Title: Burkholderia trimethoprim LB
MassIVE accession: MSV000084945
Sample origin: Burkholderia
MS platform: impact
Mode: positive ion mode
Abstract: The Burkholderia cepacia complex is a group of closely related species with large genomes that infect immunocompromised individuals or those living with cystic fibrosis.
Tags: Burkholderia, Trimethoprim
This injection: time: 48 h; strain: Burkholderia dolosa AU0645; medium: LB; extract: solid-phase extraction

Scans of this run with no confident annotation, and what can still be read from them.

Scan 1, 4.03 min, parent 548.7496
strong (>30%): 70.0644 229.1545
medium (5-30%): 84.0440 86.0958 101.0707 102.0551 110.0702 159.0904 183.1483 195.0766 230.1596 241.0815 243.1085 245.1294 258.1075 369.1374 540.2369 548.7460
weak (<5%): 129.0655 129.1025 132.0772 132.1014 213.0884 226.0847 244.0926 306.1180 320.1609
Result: Low-mass fragments fit 102.0551 C4H8NO2+, 101.0707 C4H9N2O+, 86.0958 C5H12N+, 84.0440 C4H6NO+. Possible markers: 84.0440 (glutamate or glutamine fragment).

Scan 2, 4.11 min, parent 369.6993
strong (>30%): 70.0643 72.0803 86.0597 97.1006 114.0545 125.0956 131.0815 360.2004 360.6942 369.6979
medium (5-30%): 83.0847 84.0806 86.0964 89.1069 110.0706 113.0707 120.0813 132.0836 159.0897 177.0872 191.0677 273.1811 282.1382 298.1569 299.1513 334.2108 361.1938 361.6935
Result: Low-mass fragments fit 131.0815 C5H11N2O2+, 114.0545 C5H8NO2+, 113.0707 C5H9N2O+, 97.1006 C7H13+, 89.1069 C4H13N2+, 86.0964 C5H12N+, 86.0597 C4H8NO+, 84.0806 C5H10N+, 72.0803 C4H10N+.

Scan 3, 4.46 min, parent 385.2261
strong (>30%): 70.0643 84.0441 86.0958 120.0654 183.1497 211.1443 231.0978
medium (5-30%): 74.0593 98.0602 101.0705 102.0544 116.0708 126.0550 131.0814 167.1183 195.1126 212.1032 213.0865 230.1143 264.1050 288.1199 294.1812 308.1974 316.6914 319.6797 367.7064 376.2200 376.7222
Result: Low-mass fragments fit 167.1183 C9H15N2O+, 131.0814 C5H11N2O2+, 126.0550 C6H8NO2+, 116.0708 C5H10NO2+, 102.0544 C4H8NO2+, 101.0705 C4H9N2O+, 98.0602 C5H8NO+, 86.0958 C5H12N+, 84.0441 C4H6NO+. Possible markers: 86.0958 (leucine or isoleucine immonium), 84.0441 (glutamate or glutamine fragment).

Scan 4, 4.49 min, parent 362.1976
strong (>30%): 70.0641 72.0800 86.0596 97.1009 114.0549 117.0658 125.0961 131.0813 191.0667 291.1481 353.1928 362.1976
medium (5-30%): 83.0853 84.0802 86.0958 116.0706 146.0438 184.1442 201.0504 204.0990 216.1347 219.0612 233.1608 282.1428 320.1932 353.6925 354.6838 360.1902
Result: Low-mass fragments fit 131.0813 C5H11N2O2+, 125.0961 C8H13O+, 117.0658 C4H9N2O2+, 116.0706 C5H10NO2+, 114.0549 C5H8NO2+, 97.1009 C7H13+, 86.0958 C5H12N+, 86.0596 C4H8NO+, 84.0802 C5H10N+, 83.0853 C6H11+. Possible markers: 86.0958 (leucine or isoleucine immonium), 84.0802 (lysine or pipecolate immonium).

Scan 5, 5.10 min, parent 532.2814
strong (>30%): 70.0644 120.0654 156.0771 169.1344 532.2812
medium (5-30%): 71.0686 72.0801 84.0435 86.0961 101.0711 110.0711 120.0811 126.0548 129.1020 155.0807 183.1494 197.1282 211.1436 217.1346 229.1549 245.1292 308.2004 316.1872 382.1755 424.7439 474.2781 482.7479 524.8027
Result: Low-mass fragments fit 156.0771 C6H10N3O2+, 129.1020 C6H13N2O+, 126.0548 C6H8NO2+, 110.0711 C5H8N3+, 101.0711 C4H9N2O+, 86.0961 C5H12N+, 72.0801 C4H10N+. Possible markers: 110.0711 (histidine immonium), 86.0961 (leucine or isoleucine immonium).

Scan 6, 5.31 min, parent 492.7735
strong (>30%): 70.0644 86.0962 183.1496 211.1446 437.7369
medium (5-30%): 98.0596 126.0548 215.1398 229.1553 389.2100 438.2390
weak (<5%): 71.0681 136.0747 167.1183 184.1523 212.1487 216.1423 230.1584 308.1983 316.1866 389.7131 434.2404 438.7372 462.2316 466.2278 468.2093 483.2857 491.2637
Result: Low-mass fragments fit 126.0548 C6H8NO2+, 86.0962 C5H12N+. Possible markers: 86.0962 (leucine or isoleucine immonium).

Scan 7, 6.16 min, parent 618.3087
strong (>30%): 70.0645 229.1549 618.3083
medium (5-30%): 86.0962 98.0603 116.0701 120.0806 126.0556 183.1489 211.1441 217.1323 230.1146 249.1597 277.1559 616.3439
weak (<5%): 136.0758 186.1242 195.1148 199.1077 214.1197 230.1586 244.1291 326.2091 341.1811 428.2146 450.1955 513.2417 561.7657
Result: Low-mass fragments fit 136.0758 C8H10NO+, 116.0701 C5H10NO2+, 98.0603 C5H8NO+, 86.0962 C5H12N+, 70.0645 C4H8N+. Possible markers: 86.0962 (leucine or isoleucine immonium), 70.0645 (proline immonium).

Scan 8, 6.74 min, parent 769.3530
strong (>30%): 769.3515 [C39H50N6NaO9+ (precursor)]
medium (5-30%): 70.0640 86.0955 [C5H12N+] 116.0703 [C5H10NO2+] 211.1450 215.1394 [C10H19N2O3+] 217.1329 [C13H17N2O+] 229.1548 [C11H21N2O3+] 244.1304 [C13H19NNaO2+] 245.1275 [C14H17N2O2+] 672.3016
weak (<5%): 120.0803 169.1338 [C9H17N2O+] 183.1493 [C10H19N2O+] 197.1281 [C10H17N2O2+] 230.1118 [C7H17N3NaO4+] 263.1380 284.1250 342.1795 [C17H25N3NaO3+] 360.1928 398.1679 441.2506 766.4146
Result: C39H50N6NaO9+; most likely C39H50N6O9 as [M+Na]+. No structure assigned. Another ion of the same compound would help confirm this. Confidence 0.91.

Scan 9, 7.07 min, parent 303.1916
strong (>30%): 86.0595 [C4H8NO+] 114.0548 [C5H8NO2+] 131.0812 [C5H11N2O2+] 159.0762 [C6H11N2O3+] 177.0871 [C6H13N2O4+] 303.1925 [C14H27N2O5+ (precursor)]
medium (5-30%): 68.0488 [C4H6N+] 70.0643 [C4H8N+] 96.0444 [C5H6NO+] 113.0702 [C5H9N2O+] 115.0574 116.0706 [C5H10NO2+] 127.1126 [C8H15O+] 132.0847 178.0903
Result: C14H27N2O5+; most likely C14H26N2O5 as [M+H]+. No structure assigned. Likely class: Carboxylic acids and derivatives. Confidence 0.86.
